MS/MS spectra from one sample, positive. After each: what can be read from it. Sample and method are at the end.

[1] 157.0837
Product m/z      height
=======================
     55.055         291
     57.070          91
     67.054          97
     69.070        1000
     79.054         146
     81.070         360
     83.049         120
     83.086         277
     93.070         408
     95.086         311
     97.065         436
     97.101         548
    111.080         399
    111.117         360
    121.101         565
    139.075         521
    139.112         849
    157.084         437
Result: C6H14NaO3+; most likely C6H14O3 as [M+Na]+. No structure assigned. It comes off at 2.2 min.

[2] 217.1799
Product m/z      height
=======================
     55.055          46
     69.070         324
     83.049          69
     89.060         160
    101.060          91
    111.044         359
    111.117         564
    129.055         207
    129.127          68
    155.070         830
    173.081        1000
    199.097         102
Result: C12H25O3+; most likely C12H24O3 as [M+H]+. No structure assigned. It comes off at 2.2 min.

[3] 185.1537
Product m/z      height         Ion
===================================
     55.055         354 C4H7+ (C7H14O2 lost)
     69.070         956 C5H9+ (C6H12O2 lost)
     83.086         758 C6H11+ (C5H10O2 lost)
     85.065         267 C5H9O+ (C6H12O lost)
     97.065         277 C6H9O+ (C5H12O lost)
     97.101         603 C7H13+ (C4H8O2 lost)
    101.003         359
    107.041         315
    107.086         780 C8H11+ (C3H10O2 lost)
    109.101         335 C8H13+ (C3H8O2 lost)
    121.101         801
    125.096         347 C8H13O+ (C3H8O lost)
    139.112         715 C9H15O+ (C2H6O lost)
    149.096         455
    149.133         668 C11H17+ (2 H2O lost)
    167.107        1000
    167.143         542 C11H19O+ (H2O lost)
    185.154         514 C11H21O2+ precursor
Result: The ion is C11H21O2+. Estimated probability 1.00. It comes off at 2.2 min.

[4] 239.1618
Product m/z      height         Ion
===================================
     57.070          75 C4H9+ (C8H15NaO3 lost)
     81.070          38 C6H9+ (C6H15NaO3 lost)
     91.054          47 C7H7+ (C5H17NaO3 lost)
     91.057          53
    105.033          45
    105.070         115 C8H9+ (C4H15NaO3 lost)
    107.085          43 C8H11+ (C4H13NaO3 lost)
    119.086         207 C9H11+ (C3H13NaO3 lost)
    123.080          46 C8H11O+ (C4H13NaO2 lost)
    123.117          36 C9H15+ (C3H9NaO3 lost)
    125.891          34
    138.989          33
    163.074          31
    183.102          46
    221.084          53
    221.117          42
    237.267          40
    239.162        1000 C12H24NaO3+ precursor
Result: C12H24NaO3+; most likely C12H24O3 as [M+Na]+. No structure assigned. This ion alone may not settle the call. Estimated probability 0.74. It comes off at 2.3 min.

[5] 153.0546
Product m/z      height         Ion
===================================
     65.039         104 C5H5+ (C3H4O3 lost)
     81.070          86 C6H9+ (C2O3 lost)
     93.034         108 C6H5O+ (C2H4O2 lost)
     93.070         215
     95.049          84 C6H7O+ (C2H2O2 lost)
     95.086         136
     97.028          98 C5H5O2+ (C3H4O lost)
     97.065         182 C6H9O+ (C2O2 lost)
    107.086         262
    109.101         250
    111.044        1000 C6H7O2+ (C2H2O lost)
    111.080         129
    121.028         143 C7H5O2+ (CH4O lost)
    125.060         794 C7H9O2+ (CO lost)
    125.096         142
    135.080         161
    135.117         270
    153.055         743 C8H9O3+ precursor
Result: C8H9O3+; most likely C8H8O3 as [M+H]+. No structure assigned. Estimated probability 0.75. It comes off at 2.2 min.

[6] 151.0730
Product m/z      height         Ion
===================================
     67.054          72 C5H7+ (C4H4O2 lost)
     79.054          55 C6H7+ (C3H4O2 lost)
     81.070         213 C6H9+ (C3H2O2 lost)
     89.060         358
     91.054         127 C7H7+ (C2H4O2 lost)
     93.070         289 C7H9+ (C2H2O2 lost)
     95.049         106 C6H7O+ (C3H4O lost)
     95.086         204 C7H11+ (C2O2 lost)
    105.070         226 C8H9+ (CH2O2 lost)
    107.086         848 C8H11+ (CO2 lost)
    109.065        1000 C7H9O+ (C2H2O lost)
    109.101         329
    123.044          55 C7H7O2+ (C2H4 lost)
    123.080         280 C8H11O+ (CO lost)
    123.117         195
    133.065         110 C9H9O+ (H2O lost)
    133.101         291
    151.076         292 C9H11O2+ precursor
Result: C9H11O2+; most likely C9H10O2 as [M+H]+. No structure assigned. Estimated probability 0.78. It comes off at 2.2 min.

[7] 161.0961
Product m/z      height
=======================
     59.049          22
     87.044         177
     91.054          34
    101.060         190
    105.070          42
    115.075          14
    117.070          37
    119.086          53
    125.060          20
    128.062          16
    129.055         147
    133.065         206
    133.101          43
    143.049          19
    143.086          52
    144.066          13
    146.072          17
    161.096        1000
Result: The ion is C11H13O+. It comes off at 2.3 min.

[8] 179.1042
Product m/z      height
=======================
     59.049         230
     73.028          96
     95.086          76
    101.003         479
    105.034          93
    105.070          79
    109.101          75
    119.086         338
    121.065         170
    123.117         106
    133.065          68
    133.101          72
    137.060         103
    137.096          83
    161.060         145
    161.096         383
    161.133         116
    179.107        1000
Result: By mass alone: 137.096 C9H13O+, 123.117 C9H15+, 121.065 C8H9O+, 109.101 C8H13+, 105.070 C8H9+, 95.086 C7H11+, 73.028 C3H5O2+, 59.049 C3H7O+. It comes off at 2.2 min.

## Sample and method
Listed for the study as a whole: Synechococcus, environmental samples
Acquired on: Q Exactive HF
Preparation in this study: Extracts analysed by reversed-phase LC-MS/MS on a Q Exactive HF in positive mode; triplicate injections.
Material: algae extract
Method: positive mode LC-MS/MS, Q Exactive HF
Dataset: DOM Interlab-LCMS 2021 - Lab24
